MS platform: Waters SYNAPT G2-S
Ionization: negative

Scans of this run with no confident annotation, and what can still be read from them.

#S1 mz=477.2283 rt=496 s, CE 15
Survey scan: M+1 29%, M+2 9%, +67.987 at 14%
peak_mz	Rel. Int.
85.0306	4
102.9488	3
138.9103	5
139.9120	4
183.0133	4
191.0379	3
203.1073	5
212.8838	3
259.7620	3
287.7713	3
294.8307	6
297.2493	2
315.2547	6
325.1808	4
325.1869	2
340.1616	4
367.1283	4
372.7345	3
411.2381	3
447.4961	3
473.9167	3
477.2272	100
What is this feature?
The ion is C24H38NaO6S-. Another ion of the same compound would help confirm this.

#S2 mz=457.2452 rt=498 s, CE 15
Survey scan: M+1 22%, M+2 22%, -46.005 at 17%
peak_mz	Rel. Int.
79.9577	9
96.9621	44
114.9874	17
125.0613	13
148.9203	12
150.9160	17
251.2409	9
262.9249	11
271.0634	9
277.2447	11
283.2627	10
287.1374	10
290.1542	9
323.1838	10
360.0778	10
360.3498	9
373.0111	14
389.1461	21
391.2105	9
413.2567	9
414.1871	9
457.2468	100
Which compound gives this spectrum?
Best ion formula, uncertain: C24H39O6S-. The selected precursor is its M+2 isotope peak.

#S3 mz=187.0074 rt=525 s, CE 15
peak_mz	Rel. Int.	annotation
107.0493	100	C7H7O-
125.0967	78
Best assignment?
C7H7O4S-; most likely C7H8O4S as [M-H]-. No structure assigned. The spectrum may be mixed.
Candidates for C7H8O4S [M-H]-, with the chance of each: p-Cresol sulfate, Cc1ccc(OS(=O)(=O)O)cc1, p=8%; o-cresol sulfate, Cc1ccccc1OS(=O)(=O)O, p=8%; (2,5-dihydroxyphenyl)methanesulfinic acid, O=S(O)Cc1cc(O)ccc1O, p=4%; something else, p=80%

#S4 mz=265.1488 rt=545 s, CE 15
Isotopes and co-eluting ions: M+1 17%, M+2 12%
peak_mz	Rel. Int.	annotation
96.9601	100	HO4S-
97.9315	10
136.0407	14
145.1025	14	C11H13-
164.0349	11
165.0477	10
178.0498	14
180.0565	9
182.0539	12
199.1678	10
201.0743	14
209.8555	11
226.2150	11
231.8499	10
265.1491	44	precursor
What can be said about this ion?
Best ion formula, uncertain: C12H25O4S-. Likely class: Organic sulfuric acids and derivatives. A better scan would help confirm this.
Candidates for C12H26O4S [M-H]-, with the chance of each: Dodecyl sulfate, CCCCCCCCCCCCOS(=O)(=O)O, p=21%; something else, p=79%

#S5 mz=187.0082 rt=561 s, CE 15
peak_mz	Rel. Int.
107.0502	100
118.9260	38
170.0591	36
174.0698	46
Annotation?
Best ion formula, uncertain: C7H7O4S-. A better scan would help confirm this. Much of the strong signal is not assigned to this ion. The spectrum may be mixed.

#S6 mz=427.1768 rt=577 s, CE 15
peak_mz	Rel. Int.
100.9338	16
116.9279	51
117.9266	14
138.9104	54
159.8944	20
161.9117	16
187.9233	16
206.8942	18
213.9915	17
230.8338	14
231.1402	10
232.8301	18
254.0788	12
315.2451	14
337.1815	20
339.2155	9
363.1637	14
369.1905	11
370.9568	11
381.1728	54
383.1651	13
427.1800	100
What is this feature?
Best ion formula, uncertain: C24H27O7-. Much of the strong signal is not assigned to this ion. The spectrum may be mixed.

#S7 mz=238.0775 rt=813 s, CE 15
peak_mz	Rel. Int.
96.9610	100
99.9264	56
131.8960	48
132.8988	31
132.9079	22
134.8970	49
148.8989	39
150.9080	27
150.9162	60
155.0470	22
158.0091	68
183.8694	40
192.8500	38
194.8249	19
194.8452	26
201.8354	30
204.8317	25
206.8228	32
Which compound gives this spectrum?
Likely multiply charged ion. Another ion of the same compound would help confirm this.

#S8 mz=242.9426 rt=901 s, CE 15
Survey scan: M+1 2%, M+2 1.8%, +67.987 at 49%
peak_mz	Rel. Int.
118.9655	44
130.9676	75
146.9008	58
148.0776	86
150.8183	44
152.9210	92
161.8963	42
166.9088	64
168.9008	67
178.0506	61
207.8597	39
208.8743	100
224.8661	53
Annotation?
Likely inorganic or metal-containing ion. A better scan would help confirm this.
